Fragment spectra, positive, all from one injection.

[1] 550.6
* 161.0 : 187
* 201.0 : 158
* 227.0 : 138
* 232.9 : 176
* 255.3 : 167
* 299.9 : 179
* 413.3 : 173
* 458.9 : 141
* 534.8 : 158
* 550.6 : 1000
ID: Reads as inorganic or metal-containing ion. Confidence 0.65. Elutes at 10.4 min.

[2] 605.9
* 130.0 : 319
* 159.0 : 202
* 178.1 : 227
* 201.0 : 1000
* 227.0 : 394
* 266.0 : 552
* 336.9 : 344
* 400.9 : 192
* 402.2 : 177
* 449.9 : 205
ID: Reads as inorganic or metal-containing ion. Confidence 0.65. Elutes at 10.9 min.

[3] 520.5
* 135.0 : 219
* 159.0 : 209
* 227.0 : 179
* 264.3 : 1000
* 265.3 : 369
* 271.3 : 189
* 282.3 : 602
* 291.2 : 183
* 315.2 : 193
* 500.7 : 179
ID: Likely the lipid Cer 34:1;O2 (C34H67NO3, [M+H-H2O]+). Elutes at 11.0 min.

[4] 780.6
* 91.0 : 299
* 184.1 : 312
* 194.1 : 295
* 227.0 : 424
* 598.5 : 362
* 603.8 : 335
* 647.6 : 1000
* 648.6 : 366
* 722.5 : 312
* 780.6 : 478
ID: Tentatively the lipid PC 36:5 (C44H79NO8P, [M]+). Elutes at 10.9 min.

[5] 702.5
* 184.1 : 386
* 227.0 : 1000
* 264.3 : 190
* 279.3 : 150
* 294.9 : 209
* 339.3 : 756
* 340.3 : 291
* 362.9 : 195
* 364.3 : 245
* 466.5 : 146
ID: Tentative composition C39H77NO7P+. Elutes at 9.9 min.

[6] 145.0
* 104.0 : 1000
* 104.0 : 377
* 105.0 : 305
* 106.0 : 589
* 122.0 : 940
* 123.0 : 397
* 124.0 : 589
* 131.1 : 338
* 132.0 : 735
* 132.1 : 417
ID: Reads as inorganic or metal-containing ion. Confidence 0.80. Elutes at 10.0 min.

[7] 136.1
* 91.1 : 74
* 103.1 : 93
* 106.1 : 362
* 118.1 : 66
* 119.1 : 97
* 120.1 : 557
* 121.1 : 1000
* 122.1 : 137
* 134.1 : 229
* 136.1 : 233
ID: The ion is C9H14N+. Class: Pyridines and derivatives. This scan alone may not settle the call. Confidence 0.98. Elutes at 10.8 min.

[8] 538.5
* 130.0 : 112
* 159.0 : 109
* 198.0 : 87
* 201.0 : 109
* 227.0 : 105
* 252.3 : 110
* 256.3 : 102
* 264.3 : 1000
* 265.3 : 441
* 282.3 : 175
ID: The ion is C34H68NO3+. Elutes at 11.0 min.

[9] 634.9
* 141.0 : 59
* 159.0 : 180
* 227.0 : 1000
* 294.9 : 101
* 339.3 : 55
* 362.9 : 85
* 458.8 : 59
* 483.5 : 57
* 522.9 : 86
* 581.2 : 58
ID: Reads as inorganic or metal-containing ion. Confidence 0.65. Elutes at 10.7 min.

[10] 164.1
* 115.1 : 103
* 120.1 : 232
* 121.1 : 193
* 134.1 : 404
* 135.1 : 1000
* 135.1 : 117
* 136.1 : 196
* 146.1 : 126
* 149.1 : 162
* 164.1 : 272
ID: Ion C11H18N+, likely [M+H]+ of C11H17N; structure open. Class: Pyridines and derivatives. This scan alone may not settle the call. Confidence 0.93. Elutes at 9.8 min.

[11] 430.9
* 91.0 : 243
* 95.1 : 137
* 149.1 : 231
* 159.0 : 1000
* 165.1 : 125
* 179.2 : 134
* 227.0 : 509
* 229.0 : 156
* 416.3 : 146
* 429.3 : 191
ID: Reads as inorganic or metal-containing ion. This scan alone may not settle the call. Confidence 0.75. Elutes at 10.0 min.

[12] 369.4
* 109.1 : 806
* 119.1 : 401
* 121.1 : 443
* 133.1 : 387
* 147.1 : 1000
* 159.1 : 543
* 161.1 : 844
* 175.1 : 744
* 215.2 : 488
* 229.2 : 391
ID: The ion is C27H45+. This scan alone may not settle the call. Elutes at 10.6 min.

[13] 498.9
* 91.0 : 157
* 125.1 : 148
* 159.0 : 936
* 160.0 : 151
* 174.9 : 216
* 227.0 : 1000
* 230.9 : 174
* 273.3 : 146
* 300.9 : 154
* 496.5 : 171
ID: Reads as inorganic or metal-containing ion. Confidence 0.65. Elutes at 10.0 min.

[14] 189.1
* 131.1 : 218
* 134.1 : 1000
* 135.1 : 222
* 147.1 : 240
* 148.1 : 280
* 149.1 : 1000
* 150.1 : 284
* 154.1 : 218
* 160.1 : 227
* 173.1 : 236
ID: The ion is C12H17N2+. Elutes at 9.9 min.

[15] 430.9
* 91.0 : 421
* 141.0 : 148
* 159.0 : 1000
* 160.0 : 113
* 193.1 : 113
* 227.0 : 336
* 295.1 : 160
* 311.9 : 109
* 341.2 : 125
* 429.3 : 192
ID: Reads as inorganic or metal-containing ion. This scan alone may not settle the call. Confidence 0.74. Elutes at 10.8 min.

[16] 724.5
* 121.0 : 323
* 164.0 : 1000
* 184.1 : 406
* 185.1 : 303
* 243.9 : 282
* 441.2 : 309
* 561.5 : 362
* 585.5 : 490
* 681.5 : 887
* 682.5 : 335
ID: Tentative composition C39H76NNaO7P+. This ion alone may not settle the call. Elutes at 10.0 min.

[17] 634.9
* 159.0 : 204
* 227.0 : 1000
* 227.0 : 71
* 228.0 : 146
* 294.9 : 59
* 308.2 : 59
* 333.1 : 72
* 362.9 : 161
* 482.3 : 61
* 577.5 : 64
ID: Reads as inorganic or metal-containing ion. This scan alone may not settle the call. Confidence 0.78. Elutes at 10.1 min.

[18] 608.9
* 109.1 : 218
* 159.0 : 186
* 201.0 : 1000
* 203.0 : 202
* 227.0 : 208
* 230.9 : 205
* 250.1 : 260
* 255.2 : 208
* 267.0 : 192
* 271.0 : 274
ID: Reads as inorganic or metal-containing ion. Confidence 0.65. Elutes at 10.4 min.

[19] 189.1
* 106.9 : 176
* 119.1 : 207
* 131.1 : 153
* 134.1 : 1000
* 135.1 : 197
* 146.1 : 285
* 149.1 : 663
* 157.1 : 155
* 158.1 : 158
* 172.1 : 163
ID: Tentative composition C12H17N2+. This scan alone may not settle the call. Elutes at 10.9 min.

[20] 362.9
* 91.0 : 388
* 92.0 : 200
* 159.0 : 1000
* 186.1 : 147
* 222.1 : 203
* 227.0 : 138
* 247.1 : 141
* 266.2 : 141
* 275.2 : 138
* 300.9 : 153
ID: Reads as inorganic or metal-containing ion. This scan alone may not settle the call. Confidence 0.78. Elutes at 10.6 min.

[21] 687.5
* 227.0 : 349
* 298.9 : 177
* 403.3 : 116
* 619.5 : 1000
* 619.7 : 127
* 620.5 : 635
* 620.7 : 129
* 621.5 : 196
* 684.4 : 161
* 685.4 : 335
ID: Reads as inorganic or metal-containing ion. Confidence 0.65. Elutes at 11.1 min.

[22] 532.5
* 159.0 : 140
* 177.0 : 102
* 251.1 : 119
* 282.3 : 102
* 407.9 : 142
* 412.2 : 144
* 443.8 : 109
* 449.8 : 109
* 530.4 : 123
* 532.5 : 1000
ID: The ion is C32H63NNaO3+. This ion alone may not settle the call. Elutes at 10.3 min.

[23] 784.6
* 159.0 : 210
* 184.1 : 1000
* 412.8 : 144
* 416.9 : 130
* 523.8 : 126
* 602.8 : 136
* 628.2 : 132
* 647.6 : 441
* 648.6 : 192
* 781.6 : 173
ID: Tentative composition C44H83NO8P+. Elutes at 10.6 min.

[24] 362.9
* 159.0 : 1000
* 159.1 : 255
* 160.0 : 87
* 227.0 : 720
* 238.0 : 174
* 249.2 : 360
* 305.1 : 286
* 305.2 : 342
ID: Reads as inorganic or metal-containing ion. This scan alone may not settle the call. Confidence 0.77. Elutes at 10.1 min.

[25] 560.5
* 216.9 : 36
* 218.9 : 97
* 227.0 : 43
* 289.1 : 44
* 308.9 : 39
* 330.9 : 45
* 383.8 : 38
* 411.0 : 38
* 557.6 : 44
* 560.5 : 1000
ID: The ion is C34H67NNaO3+. This ion alone may not settle the call. Elutes at 11.0 min.

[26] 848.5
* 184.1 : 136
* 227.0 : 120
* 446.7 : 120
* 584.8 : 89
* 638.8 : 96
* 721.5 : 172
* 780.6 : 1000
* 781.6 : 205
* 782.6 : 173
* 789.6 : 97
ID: Tentative composition C45H80NNaO10P+. This ion alone may not settle the call. Confidence 0.57. Elutes at 9.8 min.

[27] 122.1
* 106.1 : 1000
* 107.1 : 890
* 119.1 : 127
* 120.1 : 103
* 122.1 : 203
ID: The ion is C8H12N+. Elutes at 10.3 min.

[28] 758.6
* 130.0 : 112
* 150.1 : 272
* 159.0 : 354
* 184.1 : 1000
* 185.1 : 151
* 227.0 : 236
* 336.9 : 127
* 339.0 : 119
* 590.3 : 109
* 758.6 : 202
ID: Tentative composition C42H81NO8P+. Elutes at 10.5 min.

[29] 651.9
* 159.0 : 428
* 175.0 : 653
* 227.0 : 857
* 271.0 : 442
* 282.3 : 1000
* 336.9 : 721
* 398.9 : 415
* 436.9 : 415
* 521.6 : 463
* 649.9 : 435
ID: Reads as inorganic or metal-containing ion. Confidence 0.65. Elutes at 10.5 min.

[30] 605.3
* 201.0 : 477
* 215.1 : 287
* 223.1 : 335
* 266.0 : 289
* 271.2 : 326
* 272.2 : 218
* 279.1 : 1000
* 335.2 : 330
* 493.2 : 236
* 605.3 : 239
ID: Tentative composition C33H51O6P2+. Elutes at 10.3 min.

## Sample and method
Sample origin: Homo sapiens
MS platform: maXis
Extract: ethyl acetate then methanol
Clinical group: cystic fibrosis
Method: Bruker maXis qTOF, positive mode, LC-MS/MS
Material: sputum
Project: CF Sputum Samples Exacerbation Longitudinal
